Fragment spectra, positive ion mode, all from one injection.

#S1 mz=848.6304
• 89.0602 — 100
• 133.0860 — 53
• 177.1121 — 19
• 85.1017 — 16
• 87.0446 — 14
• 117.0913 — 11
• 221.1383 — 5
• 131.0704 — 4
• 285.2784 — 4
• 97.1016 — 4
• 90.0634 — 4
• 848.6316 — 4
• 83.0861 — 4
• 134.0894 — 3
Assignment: C42H90NO15+; most likely C42H86O15 as [M+NH4]+. No structure assigned. (p = 0.78). Elutes at 5.7 min.
Structure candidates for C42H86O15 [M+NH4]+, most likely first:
CCCCCCCCCCCCCCOCCOCCOCCOCCOCCOCCOCCOCCOCCOCCOCCOCCOCCOCCO 47%
none of these 53%
Fragment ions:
85.1017: C6H13+
87.0446: C4H7O2+
89.0602: C4H9O2+
97.1016: C7H13+
117.0913: C6H13O2+
131.0704: C6H11O3+
133.0860: C6H13O3+
177.1121: C8H17O4+
221.1383: C10H21O5+
285.2784: C18H37O2+
848.6316: C42H90NO15+ precursor

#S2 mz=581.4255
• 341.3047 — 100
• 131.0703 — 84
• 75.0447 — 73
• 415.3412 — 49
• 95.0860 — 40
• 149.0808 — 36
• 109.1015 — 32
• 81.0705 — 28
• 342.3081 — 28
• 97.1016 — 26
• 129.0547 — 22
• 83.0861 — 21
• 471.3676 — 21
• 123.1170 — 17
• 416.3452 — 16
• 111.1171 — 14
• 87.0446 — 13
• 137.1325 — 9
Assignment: Best ion formula, uncertain: C30H61O10+. A better scan would help confirm this. (p = 0.71). Elutes at 5.5 min.
Structure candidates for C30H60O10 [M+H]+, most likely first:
CCCCCCCCCCCCCC(=O)OCCOCCOCCOCCOCCOCCOCCOCCO 41%
none of these 59%
Fragment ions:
75.0447: C3H7O2+
81.0705: C6H9+
83.0861: C6H11+
87.0446: C4H7O2+
95.0860: C7H11+
97.1016: C7H13+
109.1015: C8H13+
111.1171: C8H15+
123.1170: C9H15+
129.0547: C6H9O3+
131.0703: C6H11O3+
137.1325: C10H17+
149.0808: C6H13O4+
341.3047: C21H41O3+
415.3412: C24H47O5+
471.3676: C27H51O6+

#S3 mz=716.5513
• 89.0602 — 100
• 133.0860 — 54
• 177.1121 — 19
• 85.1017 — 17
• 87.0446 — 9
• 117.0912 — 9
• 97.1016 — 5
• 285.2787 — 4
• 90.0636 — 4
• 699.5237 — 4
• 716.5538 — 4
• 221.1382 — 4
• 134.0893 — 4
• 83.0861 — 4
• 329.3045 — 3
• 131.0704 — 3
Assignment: Tentatively CCCCCCCCCCCCCCOCCOCCOCCOCCOCCOCCOCCOCCOCCOCCOCCO or a related isomer (C36H74O12, [M+NH4]+). (p = 0.69). Elutes at 5.7 min.
Structure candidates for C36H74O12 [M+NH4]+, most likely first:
CCCCCCCCCCCCCCOCCOCCOCCOCCOCCOCCOCCOCCOCCOCCOCCO 69%
none of these 31%
Fragment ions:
85.1017: C6H13+
87.0446: C4H7O2+
89.0602: C4H9O2+
97.1016: C7H13+
117.0912: C6H13O2+
133.0860: C6H13O3+
177.1121: C8H17O4+
285.2787: C18H37O2+
716.5538: C36H78NO12+ precursor

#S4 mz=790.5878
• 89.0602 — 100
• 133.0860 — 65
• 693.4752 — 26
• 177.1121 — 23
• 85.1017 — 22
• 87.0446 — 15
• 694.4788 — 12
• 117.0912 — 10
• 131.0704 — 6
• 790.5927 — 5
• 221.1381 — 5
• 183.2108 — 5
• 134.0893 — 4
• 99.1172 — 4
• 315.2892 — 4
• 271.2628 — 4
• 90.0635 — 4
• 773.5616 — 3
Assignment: Tentatively CCCCCCCCCCCCCOCCOCCOCCOCCOCCOCCOCCOCCOCCOCCOCCOCCOCCO or a related isomer (C39H80O14, [M+NH4]+). (p = 0.52). Elutes at 5.5 min.
Structure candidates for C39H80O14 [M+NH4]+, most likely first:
CCCCCCCCCCCCCOCCOCCOCCOCCOCCOCCOCCOCCOCCOCCOCCOCCOCCO 34%
CC(C)CCCCCCCCCCOCCOCCOCCOCCOCCOCCOCCOCCOCCOCCOCCOCCOCCO 5%
none of these 61%
Fragment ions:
85.1017: C6H13+
87.0446: C4H7O2+
89.0602: C4H9O2+
99.1172: C7H15+
117.0912: C6H13O2+
131.0704: C6H11O3+
133.0860: C6H13O3+
177.1121: C8H17O4+
183.2108: C13H27+
221.1381: C10H21O5+
790.5927: C39H84NO14+ precursor

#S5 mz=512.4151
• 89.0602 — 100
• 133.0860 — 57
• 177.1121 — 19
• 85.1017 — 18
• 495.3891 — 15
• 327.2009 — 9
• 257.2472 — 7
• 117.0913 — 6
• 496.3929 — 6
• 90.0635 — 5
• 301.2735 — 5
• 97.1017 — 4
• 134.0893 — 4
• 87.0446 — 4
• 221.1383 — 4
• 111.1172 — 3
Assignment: Likely Dodecylheptaglycol, CCCCCCCCCCCCOCCOCCOCCOCCOCCOCCOCCO or a close isomer (C26H54O8, [M+NH4]+). (p = 0.70). Elutes at 5.6 min.
Structure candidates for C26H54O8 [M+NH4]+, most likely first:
Dodecylheptaglycol, CCCCCCCCCCCCOCCOCCOCCOCCOCCOCCOCCO 70%
none of these 30%
Fragment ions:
85.1017: C6H13+
89.0602: C4H9O2+
97.1017: C7H13+
117.0913: C6H13O2+
133.0860: C6H13O3+
177.1121: C8H17O4+
257.2472: C16H33O2+
327.2009: C14H31O8+
495.3891: C26H55O8+ (NH3 lost)

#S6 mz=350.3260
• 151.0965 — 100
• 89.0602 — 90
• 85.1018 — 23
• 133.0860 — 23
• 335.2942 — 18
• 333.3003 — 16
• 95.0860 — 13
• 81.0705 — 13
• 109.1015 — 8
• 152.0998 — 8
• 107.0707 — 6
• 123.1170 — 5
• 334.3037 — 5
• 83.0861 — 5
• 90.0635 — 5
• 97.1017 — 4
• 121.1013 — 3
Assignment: Tentatively 2-[2-(2-tridecoxyethoxy)ethoxy]ethanol, CCCCCCCCCCCCCOCCOCCOCCO or a related isomer (C19H40O4, [M+NH4]+). Class: Organooxygen compounds. (p = 0.56). Elutes at 5.6 min.
Structure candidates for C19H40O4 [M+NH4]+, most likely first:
2-[2-(2-tridecoxyethoxy)ethoxy]ethanol, CCCCCCCCCCCCCOCCOCCOCCO 56%
none of these 44%
Fragment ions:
81.0705: C6H9+
83.0861: C6H11+
85.1018: C6H13+
95.0860: C7H11+
97.1017: C7H13+
107.0707: C4H11O3+
109.1015: C8H13+
123.1170: C9H15+
151.0965: C6H15O4+
333.3003: C19H41O4+ (NH3 lost)

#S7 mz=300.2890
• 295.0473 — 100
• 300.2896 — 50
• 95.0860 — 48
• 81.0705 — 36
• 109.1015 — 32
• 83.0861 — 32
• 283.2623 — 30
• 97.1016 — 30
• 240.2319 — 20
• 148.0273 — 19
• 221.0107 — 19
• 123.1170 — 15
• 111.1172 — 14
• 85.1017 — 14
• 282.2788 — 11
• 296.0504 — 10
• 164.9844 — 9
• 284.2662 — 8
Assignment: Ion formula C18H38NO2+; adduct and structure open. (p = 1.00). Elutes at 5.6 min.
Fragment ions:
81.0705: C6H9+
83.0861: C6H11+
85.1017: C6H13+
95.0860: C7H11+
97.1016: C7H13+
109.1015: C8H13+
111.1172: C8H15+
123.1170: C9H15+
240.2319: C15H30NO+ (C3H8O lost)
282.2788: C18H36NO+ (H2O lost)
283.2623: C18H35O2+ (NH3 lost)
300.2896: C18H38NO2+ precursor

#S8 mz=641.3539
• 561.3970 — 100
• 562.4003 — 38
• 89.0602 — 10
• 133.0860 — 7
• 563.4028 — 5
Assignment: Tentatively CCCCCCCCCCCCOCCOCCOCCOCCOCCOCCOCCOCCOS(=O)(=O)O or a related isomer (C28H58O12S, [M+Na]+). Class: Organic sulfuric acids and derivatives. Another ion of the same compound would help confirm this. (p = 0.66). Elutes at 5.5 min.
Fragment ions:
89.0602: C4H9O2+
133.0860: C6H13O3+
561.3970: C28H58NaO9+ (SO3 lost)

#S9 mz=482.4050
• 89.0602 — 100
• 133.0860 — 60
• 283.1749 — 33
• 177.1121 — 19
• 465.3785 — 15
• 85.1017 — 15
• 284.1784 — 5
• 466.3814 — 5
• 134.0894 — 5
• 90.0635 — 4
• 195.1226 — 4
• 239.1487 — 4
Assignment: C25H56NO7+; most likely C25H52O7 as [M+NH4]+. No structure assigned. (p = 0.86). Elutes at 5.7 min.
Structure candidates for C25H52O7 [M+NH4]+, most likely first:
CCCCCCCCCCCCCOCCOCCOCCOCCOCCOCCO 27%
CCCCCCCCCCCC(C)OCCOCCOCCOCCOCCOCCO (in silico) 8%
none of these 65%
Fragment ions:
85.1017: C6H13+
283.1749: C12H27O7+
465.3785: C25H53O7+ (NH3 lost)

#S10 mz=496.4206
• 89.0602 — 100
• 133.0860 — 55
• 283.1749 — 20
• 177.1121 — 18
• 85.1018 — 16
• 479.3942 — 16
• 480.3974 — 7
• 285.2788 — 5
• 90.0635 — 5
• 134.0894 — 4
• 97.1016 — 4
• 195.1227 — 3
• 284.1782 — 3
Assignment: C26H58NO7+; most likely C26H54O7 as [M+NH4]+. No structure assigned. (p = 0.88). Elutes at 5.8 min.
Structure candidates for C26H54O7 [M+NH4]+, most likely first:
3,6,9,12,15,18-Hexaoxadotriacontan-1-ol, CCCCCCCCCCCCCCOCCOCCOCCOCCOCCOCCO 30%
CCCCCCCCCCCCC(C)OCCOCCOCCOCCOCCOCCO (in silico) 7%
none of these 63%
Fragment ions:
85.1018: C6H13+
283.1749: C12H27O7+
479.3942: C26H55O7+ (NH3 lost)

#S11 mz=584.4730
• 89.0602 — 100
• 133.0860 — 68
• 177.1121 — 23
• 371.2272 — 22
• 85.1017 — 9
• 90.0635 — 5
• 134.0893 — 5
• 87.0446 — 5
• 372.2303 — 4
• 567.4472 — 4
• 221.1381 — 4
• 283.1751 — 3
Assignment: Tentatively CCCCCCCCCCCCCCOCCOCCOCCOCCOCCOCCOCCOCCO or a related isomer (C30H62O9, [M+NH4]+). (p = 0.58). Elutes at 5.7 min.
Structure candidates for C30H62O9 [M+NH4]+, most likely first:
CCCCCCCCCCCCCCOCCOCCOCCOCCOCCOCCOCCOCCO 58%
none of these 42%
Fragment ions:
85.1017: C6H13+
87.0446: C4H7O2+
89.0602: C4H9O2+
133.0860: C6H13O3+
177.1121: C8H17O4+
371.2272: C16H35O9+
567.4472: C30H63O9+ (NH3 lost)

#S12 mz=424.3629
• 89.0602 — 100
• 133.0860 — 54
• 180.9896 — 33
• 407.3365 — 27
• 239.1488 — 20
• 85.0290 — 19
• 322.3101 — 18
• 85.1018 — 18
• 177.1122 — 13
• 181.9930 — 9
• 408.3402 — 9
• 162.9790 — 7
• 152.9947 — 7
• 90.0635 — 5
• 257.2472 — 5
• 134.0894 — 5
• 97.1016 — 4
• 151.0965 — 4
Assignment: Likely Laureth-5, CCCCCCCCCCCCOCCOCCOCCOCCOCCO or a close isomer (C22H46O6, [M+NH4]+). (p = 0.78). Elutes at 5.6 min.
Structure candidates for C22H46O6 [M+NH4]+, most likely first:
Laureth-5, CCCCCCCCCCCCOCCOCCOCCOCCOCCO 78%
none of these 22%
Fragment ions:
85.0290: C4H5O2+
85.1018: C6H13+
97.1016: C7H13+
151.0965: C6H15O4+
239.1488: C10H23O6+
322.3101: C21H40NO+
407.3365: C22H47O6+ (NH3 lost)

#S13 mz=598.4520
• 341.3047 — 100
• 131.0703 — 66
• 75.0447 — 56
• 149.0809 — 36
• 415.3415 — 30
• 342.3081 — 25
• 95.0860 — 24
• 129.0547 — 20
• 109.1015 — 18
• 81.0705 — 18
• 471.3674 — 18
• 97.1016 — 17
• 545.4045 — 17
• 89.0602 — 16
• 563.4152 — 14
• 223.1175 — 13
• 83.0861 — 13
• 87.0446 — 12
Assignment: Ion formula C30H64NO10+; adduct and structure open. Class: Glycerolipids. (p = 1.00). Elutes at 5.6 min.
Fragment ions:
75.0447: C3H7O2+
81.0705: C6H9+
83.0861: C6H11+
87.0446: C4H7O2+
89.0602: C4H9O2+
95.0860: C7H11+
97.1016: C7H13+
109.1015: C8H13+
129.0547: C6H9O3+
131.0703: C6H11O3+
149.0809: C6H13O4+
223.1175: C9H19O6+
471.3674: C27H51O6+
545.4045: C30H57O8+ (2 H2O + NH3 lost)
563.4152: C30H59O9+ (H2O + NH3 lost)

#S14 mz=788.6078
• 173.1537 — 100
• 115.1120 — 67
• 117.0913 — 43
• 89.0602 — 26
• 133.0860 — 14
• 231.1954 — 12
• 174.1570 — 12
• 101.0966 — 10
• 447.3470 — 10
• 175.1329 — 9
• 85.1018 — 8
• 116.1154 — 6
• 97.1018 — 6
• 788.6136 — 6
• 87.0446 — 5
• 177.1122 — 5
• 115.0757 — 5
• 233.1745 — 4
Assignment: Tentatively CCCCCCCCCCCCCCCCOCCOCCOCCOCCOCCOCCOCCOCCOCCOCCOCCOCCO or a related isomer (C40H82O13, [M+NH4]+). A better scan would help confirm this. (p = 0.51). Elutes at 5.8 min.
Structure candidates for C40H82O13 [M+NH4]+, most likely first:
CCCCCCCCCCCCCCCCOCCOCCOCCOCCOCCOCCOCCOCCOCCOCCOCCOCCO 31%
CCCCCCCCC(CCCCCC)COCCOCCOCCOCCOCCOCCOCCOCCOCCOCCOCCOCCO 4%
CCCCCCCCCCCCC(CC)COCCOCCOCCOCCOCCOCCOCCOCCOCCOCCOCCOCCO 3%
none of these 62%
Fragment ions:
85.1018: C6H13+
87.0446: C4H7O2+
89.0602: C4H9O2+
97.1018: C7H13+
101.0966: C6H13O+
115.0757: C6H11O2+
115.1120: C7H15O+
117.0913: C6H13O2+
133.0860: C6H13O3+
173.1537: C10H21O2+
175.1329: C9H19O3+
177.1122: C8H17O4+
231.1954: C13H27O3+
788.6136: C40H86NO13+ precursor

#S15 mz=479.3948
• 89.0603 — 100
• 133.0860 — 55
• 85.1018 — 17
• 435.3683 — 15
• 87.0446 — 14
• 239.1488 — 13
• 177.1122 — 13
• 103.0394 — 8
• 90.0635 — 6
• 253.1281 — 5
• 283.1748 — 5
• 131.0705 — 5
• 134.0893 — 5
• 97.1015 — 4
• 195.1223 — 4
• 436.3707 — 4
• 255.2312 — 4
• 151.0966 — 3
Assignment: Tentatively 3,6,9,12,15,18-Hexaoxadotriacontan-1-ol, CCCCCCCCCCCCCCOCCOCCOCCOCCOCCOCCO or a related isomer (C26H54O7, [M+H]+). Class: Organooxygen compounds. (p = 0.56). Elutes at 5.8 min.
Structure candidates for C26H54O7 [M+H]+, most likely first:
3,6,9,12,15,18-Hexaoxadotriacontan-1-ol, CCCCCCCCCCCCCCOCCOCCOCCOCCOCCOCCO 56%
none of these 44%
Fragment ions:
85.1018: C6H13+
87.0446: C4H7O2+
97.1015: C7H13+
103.0394: C4H7O3+
131.0705: C6H11O3+
239.1488: C10H23O6+
253.1281: C10H21O7+
283.1748: C12H27O7+
435.3683: C24H51O6+ (C2H4O lost)

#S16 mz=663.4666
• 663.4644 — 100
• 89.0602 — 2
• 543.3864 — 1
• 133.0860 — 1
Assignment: Tentatively C13-Alcohol-10-ethoxylate, CCCCCCCCCCCCCOCCOCCOCCOCCOCCOCCOCCOCCOCCOCCO or a related isomer (C33H68O11, [M+Na]+). Another ion of the same compound would help confirm this. (p = 0.51). Elutes at 5.5 min.
Fragment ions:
89.0602: C4H9O2+
133.0860: C6H13O3+
543.3864: C28H56NaO8+
663.4644: C33H68NaO11+ precursor

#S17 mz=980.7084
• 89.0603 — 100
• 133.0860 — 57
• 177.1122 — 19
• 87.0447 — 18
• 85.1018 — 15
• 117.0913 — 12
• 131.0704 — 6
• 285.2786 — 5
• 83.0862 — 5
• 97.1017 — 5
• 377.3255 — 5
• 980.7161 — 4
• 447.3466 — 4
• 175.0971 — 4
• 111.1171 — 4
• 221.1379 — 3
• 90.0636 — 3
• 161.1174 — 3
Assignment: Tentatively CCCCCCCCCCCCCCOCCOCCOCCOCCOCCOCCOCCOCCOCCOCCOCCOCCOCCOCCOCCOCCOCCO or a related isomer (C48H98O18, [M+NH4]+). (p = 0.51). Elutes at 5.7 min.
Structure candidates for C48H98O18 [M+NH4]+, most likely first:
CCCCCCCCCCCCCCOCCOCCOCCOCCOCCOCCOCCOCCOCCOCCOCCOCCOCCOCCOCCOCCOCCO 30%
none of these 70%
Fragment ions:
83.0862: C6H11+
85.1018: C6H13+
87.0447: C4H7O2+
89.0603: C4H9O2+
97.1017: C7H13+
117.0913: C6H13O2+
131.0704: C6H11O3+
133.0860: C6H13O3+
177.1122: C8H17O4+
285.2786: C18H37O2+
377.3255: C21H45O5+
980.7161: C48H102NO18+ precursor

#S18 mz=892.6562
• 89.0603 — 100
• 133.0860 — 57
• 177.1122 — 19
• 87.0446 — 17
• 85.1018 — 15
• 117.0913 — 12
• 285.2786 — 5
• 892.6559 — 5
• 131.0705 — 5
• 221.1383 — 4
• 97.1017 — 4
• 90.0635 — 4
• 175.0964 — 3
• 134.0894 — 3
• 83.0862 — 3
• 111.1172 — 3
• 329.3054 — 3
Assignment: Tentatively CCCCCCCCCCCCCCOCCOCCOCCOCCOCCOCCOCCOCCOCCOCCOCCOCCOCCOCCOCCO or a related isomer (C44H90O16, [M+NH4]+). (p = 0.52). Elutes at 5.7 min.
Structure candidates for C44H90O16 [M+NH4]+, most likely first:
CCCCCCCCCCCCCCOCCOCCOCCOCCOCCOCCOCCOCCOCCOCCOCCOCCOCCOCCOCCO 33%
none of these 67%
Fragment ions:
85.1018: C6H13+
87.0446: C4H7O2+
89.0603: C4H9O2+
97.1017: C7H13+
117.0913: C6H13O2+
131.0705: C6H11O3+
133.0860: C6H13O3+
177.1122: C8H17O4+
221.1383: C10H21O5+
285.2786: C18H37O2+
892.6559: C44H94NO16+ precursor

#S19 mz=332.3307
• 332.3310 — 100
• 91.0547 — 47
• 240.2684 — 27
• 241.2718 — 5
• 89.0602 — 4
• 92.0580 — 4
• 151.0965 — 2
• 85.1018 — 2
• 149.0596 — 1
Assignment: Likely Benzyl-dimethyl-tetradecylammonium, CCCCCCCCCCCCCC[N+](C)(C)Cc1ccccc1 or a close isomer (C23H42N, [M]+). Class: Benzene and substituted derivatives. (p = 0.79). Elutes at 5.6 min.
Structure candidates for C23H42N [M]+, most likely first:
Benzyl-dimethyl-tetradecylammonium, CCCCCCCCCCCCCC[N+](C)(C)Cc1ccccc1 79%
none of these 21%
Fragment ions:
85.1018: C6H13+
91.0547: C7H7+
240.2684: C16H34N+ (C7H8 lost)
332.3310: C23H42N+ precursor

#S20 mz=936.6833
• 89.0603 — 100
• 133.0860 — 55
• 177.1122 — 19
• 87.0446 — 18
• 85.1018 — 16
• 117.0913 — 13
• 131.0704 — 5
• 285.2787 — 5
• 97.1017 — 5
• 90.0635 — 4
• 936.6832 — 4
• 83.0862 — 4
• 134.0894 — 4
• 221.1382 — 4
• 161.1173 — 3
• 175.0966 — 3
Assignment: Tentatively CCCCCCCCCCCCCCOCCOCCOCCOCCOCCOCCOCCOCCOCCOCCOCCOCCOCCOCCOCCOCCO or a related isomer (C46H94O17, [M+NH4]+). (p = 0.52). Elutes at 5.7 min.
Structure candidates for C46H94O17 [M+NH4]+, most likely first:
CCCCCCCCCCCCCCOCCOCCOCCOCCOCCOCCOCCOCCOCCOCCOCCOCCOCCOCCOCCOCCO 41%
none of these 59%
Fragment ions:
85.1018: C6H13+
87.0446: C4H7O2+
89.0603: C4H9O2+
97.1017: C7H13+
117.0913: C6H13O2+
131.0704: C6H11O3+
133.0860: C6H13O3+
177.1122: C8H17O4+
285.2787: C18H37O2+
936.6832: C46H98NO17+ precursor

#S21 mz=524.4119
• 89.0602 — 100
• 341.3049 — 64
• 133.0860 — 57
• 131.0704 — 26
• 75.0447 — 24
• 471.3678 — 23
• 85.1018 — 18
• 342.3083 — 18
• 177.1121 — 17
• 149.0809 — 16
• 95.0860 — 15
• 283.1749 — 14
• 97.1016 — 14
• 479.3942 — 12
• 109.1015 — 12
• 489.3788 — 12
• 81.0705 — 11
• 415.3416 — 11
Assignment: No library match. No confident formula. Fragments with one fitting formula: 131.0704 C6H11O3+, 109.1015 C8H13+, 97.1016 C7H13+, 95.0860 C7H11+, 89.0602 C4H9O2+, 85.1018 C6H13+, 81.0705 C6H9+, 75.0447 C3H7O2+. Often a marker: 89.0602 (polyethylene glycol unit); isomers are possible. Elutes at 5.8 min.

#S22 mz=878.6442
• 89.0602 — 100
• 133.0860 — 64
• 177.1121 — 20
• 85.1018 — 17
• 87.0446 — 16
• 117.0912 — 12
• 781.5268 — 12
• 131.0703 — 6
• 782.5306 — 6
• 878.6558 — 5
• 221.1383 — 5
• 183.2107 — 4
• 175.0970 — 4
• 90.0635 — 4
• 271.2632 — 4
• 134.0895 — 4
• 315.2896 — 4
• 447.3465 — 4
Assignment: C43H92NO16+; most likely C43H88O16 as [M+NH4]+. No structure assigned. (p = 0.71). Elutes at 5.5 min.
Structure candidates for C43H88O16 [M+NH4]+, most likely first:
CCCCCCCCCCCCCOCCOCCOCCOCCOCCOCCOCCOCCOCCOCCOCCOCCOCCOCCOCCO 36%
CC(C)CCCCCCCCCCOCCOCCOCCOCCOCCOCCOCCOCCOCCOCCOCCOCCOCCOCCOCCO 7%
none of these 57%
Fragment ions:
85.1018: C6H13+
87.0446: C4H7O2+
89.0602: C4H9O2+
117.0912: C6H13O2+
131.0703: C6H11O3+
133.0860: C6H13O3+
175.0970: C8H15O4+
177.1121: C8H17O4+
183.2107: C13H27+
221.1383: C10H21O5+

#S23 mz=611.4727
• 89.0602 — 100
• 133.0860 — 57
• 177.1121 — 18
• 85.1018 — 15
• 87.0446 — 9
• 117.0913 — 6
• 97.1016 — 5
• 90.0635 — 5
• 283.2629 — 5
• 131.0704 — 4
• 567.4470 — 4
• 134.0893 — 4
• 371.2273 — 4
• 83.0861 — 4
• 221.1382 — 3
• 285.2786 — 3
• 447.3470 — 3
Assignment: C32H67O10+; most likely C32H66O10 as [M+H]+. No structure assigned. (p = 0.90). Elutes at 5.8 min.
Structure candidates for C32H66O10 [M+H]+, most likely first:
CCCCCCCCCCCCCCOCCOCCOCCOCCOCCOCCOCCOCCOCCO 28%
none of these 72%
Fragment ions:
85.1018: C6H13+
87.0446: C4H7O2+
89.0602: C4H9O2+
97.1016: C7H13+
117.0913: C6H13O2+
131.0704: C6H11O3+
133.0860: C6H13O3+
177.1121: C8H17O4+
283.2629: C18H35O2+
567.4470: C30H63O9+ (C2H4O lost)

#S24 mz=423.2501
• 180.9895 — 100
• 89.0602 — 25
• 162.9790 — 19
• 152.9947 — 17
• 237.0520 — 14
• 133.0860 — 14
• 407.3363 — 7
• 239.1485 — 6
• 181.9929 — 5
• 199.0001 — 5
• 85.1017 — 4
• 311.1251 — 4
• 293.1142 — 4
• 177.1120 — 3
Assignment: [M+H]+ of C20H39O7P; best candidate, uncertain: dibutyl 2-dibutoxyphosphorylbutanedioate, CCCCOC(=O)CC(C(=O)OCCCC)P(=O)(OCCCC)OCCCC. (p = 0.54). Elutes at 5.5 min.
Structure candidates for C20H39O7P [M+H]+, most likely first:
dibutyl 2-dibutoxyphosphorylbutanedioate, CCCCOC(=O)CC(C(=O)OCCCC)P(=O)(OCCCC)OCCCC 54%
none of these 46%
Fragment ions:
85.1017: C6H13+
89.0602: C4H9O2+
133.0860: C6H13O3+
152.9947: C3H6O5P+
162.9790: C4H4O5P+
180.9895: C4H6O6P+
199.0001: C4H8O7P+
237.0520: C8H14O6P+
311.1251: C12H24O7P+

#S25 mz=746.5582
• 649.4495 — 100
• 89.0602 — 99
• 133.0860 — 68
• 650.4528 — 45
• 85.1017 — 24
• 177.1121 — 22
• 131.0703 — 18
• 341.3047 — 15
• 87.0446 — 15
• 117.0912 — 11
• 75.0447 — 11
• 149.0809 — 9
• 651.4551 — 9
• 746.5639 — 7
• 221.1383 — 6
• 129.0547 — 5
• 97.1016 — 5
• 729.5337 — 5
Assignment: Best ion formula, uncertain: C37H80NO13+. A better scan would help confirm this. (p = 0.57). Elutes at 5.5 min.
Structure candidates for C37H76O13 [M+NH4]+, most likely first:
CCCCCCCCCCCCCOCCOCCOCCOCCOCCOCCOCCOCCOCCOCCOCCOCCO 20%
none of these 80%
Fragment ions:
75.0447: C3H7O2+
85.1017: C6H13+
87.0446: C4H7O2+
89.0602: C4H9O2+
97.1016: C7H13+
117.0912: C6H13O2+
129.0547: C6H9O3+
131.0703: C6H11O3+
133.0860: C6H13O3+
149.0809: C6H13O4+
177.1121: C8H17O4+
221.1383: C10H21O5+
341.3047: C21H41O3+
729.5337: C37H77O13+ (NH3 lost)
746.5639: C37H80NO13+ precursor

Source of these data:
Sample origin: Homo sapiens
Instrument: Q Exactive
Preparation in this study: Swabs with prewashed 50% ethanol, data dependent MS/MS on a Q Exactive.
Extract: 50% ethanol swab
Material: skin or object surface swab
Dataset: MS Group 4 Person 4.1 through 4.4
Accession: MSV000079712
